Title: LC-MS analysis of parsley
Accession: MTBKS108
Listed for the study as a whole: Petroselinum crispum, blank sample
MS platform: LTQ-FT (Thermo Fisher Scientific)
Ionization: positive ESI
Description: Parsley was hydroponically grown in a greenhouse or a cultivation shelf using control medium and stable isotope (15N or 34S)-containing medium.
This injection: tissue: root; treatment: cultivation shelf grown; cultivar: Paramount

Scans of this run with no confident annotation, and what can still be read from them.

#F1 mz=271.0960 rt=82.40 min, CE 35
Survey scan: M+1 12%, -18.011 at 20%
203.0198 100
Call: Tentative composition C16H15O4+. This scan alone may not settle the call. Some main peaks are unassigned, so the spectrum may be mixed.

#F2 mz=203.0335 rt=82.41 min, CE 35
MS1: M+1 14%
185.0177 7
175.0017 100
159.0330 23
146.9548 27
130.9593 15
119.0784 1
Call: Tentative composition C11H7O4+. This scan alone may not settle the call.

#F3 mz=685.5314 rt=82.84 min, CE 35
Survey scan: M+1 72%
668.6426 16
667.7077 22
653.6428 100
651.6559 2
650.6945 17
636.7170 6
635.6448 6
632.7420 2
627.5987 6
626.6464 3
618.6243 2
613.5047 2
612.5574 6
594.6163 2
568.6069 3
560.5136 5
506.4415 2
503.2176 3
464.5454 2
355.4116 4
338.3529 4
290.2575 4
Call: Reads as inorganic or metal-containing ion.

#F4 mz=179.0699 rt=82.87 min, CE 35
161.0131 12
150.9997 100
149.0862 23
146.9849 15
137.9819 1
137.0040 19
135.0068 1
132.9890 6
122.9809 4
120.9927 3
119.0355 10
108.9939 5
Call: Tentative composition C10H11O3+. This scan alone may not settle the call. Some main peaks are unassigned, so the spectrum may be mixed.

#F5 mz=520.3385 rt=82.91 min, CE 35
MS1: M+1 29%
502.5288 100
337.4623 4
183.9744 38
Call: Tentative composition C26H51NO7P+. This scan alone may not settle the call. Some main peaks are unassigned, so the spectrum may be mixed.

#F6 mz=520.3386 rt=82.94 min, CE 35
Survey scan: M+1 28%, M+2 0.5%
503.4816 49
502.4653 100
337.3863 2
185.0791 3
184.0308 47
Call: Tentative composition C26H51NO7P+. This scan alone may not settle the call. Some main peaks are unassigned, so the spectrum may be mixed.

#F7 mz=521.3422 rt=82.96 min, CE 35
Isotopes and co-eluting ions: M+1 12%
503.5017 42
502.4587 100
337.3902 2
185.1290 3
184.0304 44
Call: Tentative composition C26H51NO7P+. The selected precursor is its M+1 isotope peak.

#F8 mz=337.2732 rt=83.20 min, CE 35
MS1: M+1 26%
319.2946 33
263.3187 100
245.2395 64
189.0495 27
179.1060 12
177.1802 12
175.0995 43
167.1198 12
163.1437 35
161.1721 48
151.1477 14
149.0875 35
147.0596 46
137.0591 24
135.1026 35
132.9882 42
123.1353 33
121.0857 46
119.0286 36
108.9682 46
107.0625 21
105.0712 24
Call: Tentative composition C21H37O3+. Some main peaks are unassigned, so the spectrum may be mixed.

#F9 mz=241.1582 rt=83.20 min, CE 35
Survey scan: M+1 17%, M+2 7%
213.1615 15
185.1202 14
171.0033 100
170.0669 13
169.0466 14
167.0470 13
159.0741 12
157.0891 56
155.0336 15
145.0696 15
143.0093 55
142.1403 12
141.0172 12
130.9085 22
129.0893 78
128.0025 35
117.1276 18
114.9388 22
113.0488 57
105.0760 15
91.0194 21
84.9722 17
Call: Fragments with one fitting formula: 117.1276 C7H17O+.

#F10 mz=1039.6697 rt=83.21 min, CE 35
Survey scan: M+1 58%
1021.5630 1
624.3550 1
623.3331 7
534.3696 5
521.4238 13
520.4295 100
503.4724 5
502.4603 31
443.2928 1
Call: Tentative composition C52H101N2O14P2+. This ion alone may not settle the call. Some main peaks are unassigned, so the spectrum may be mixed.

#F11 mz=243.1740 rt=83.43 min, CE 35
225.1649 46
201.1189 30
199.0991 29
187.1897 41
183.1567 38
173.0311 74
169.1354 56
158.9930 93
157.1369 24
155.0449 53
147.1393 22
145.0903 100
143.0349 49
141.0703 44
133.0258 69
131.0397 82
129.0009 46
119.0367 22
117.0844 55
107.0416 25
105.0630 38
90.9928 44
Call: Fragments with one fitting formula: 141.0703 C11H9+.

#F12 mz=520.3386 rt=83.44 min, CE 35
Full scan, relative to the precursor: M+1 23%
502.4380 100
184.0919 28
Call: Tentative composition C26H51NO7P+. This scan alone may not settle the call. Some main peaks are unassigned, so the spectrum may be mixed.

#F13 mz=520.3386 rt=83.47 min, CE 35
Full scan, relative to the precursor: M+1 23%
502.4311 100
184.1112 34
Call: Tentative composition C26H51NO7P+. This scan alone may not settle the call. Some main peaks are unassigned, so the spectrum may be mixed.

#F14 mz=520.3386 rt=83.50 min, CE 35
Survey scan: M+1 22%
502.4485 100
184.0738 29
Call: Tentative composition C26H51NO7P+. This scan alone may not settle the call. Some main peaks are unassigned, so the spectrum may be mixed.

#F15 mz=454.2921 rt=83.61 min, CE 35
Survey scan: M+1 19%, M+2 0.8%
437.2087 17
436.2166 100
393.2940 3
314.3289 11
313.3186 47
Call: Tentative composition C21H45NO7P+. This scan alone may not settle the call. Some main peaks are unassigned, so the spectrum may be mixed.

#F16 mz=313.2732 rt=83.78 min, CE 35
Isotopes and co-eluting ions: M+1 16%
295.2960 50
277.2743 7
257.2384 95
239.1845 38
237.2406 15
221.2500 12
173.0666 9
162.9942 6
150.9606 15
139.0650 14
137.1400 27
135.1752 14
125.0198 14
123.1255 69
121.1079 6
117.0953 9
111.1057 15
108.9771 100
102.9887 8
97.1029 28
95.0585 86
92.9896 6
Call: Tentative composition C19H37O3+. This scan alone may not settle the call. Some main peaks are unassigned, so the spectrum may be mixed.

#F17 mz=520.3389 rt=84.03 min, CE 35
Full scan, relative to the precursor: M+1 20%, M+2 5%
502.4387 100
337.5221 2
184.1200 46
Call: Tentative composition C26H51NO7P+. This scan alone may not settle the call. Some main peaks are unassigned, so the spectrum may be mixed.

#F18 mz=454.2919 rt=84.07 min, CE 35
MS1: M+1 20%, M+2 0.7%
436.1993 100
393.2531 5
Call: Tentative composition C21H45NO7P+. Some main peaks are unassigned, so the spectrum may be mixed.

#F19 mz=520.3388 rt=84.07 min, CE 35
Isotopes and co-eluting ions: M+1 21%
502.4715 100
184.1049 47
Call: Tentative composition C26H51NO7P+. This scan alone may not settle the call. Some main peaks are unassigned, so the spectrum may be mixed.

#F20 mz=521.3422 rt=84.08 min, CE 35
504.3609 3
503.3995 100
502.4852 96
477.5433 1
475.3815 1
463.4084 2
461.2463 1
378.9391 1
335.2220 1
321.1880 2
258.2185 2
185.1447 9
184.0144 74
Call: Tentative composition C26H51NO7P+. The selected precursor is its M+1 isotope peak. The spectrum may be mixed.

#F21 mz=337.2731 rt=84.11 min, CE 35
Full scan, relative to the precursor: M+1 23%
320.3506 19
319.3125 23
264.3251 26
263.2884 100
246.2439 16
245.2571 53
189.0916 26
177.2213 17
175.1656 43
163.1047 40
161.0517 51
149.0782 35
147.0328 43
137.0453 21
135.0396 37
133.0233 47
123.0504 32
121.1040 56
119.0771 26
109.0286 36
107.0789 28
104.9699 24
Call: Tentative composition C21H37O3+. This scan alone may not settle the call. Some main peaks are unassigned, so the spectrum may be mixed.

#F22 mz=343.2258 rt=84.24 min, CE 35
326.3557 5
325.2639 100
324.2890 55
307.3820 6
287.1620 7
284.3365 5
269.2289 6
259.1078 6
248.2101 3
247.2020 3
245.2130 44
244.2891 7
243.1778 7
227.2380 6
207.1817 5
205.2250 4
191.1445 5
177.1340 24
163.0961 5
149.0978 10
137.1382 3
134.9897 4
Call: Tentative composition C22H31O3+. This scan alone may not settle the call. Some main peaks are unassigned, so the spectrum may be mixed.
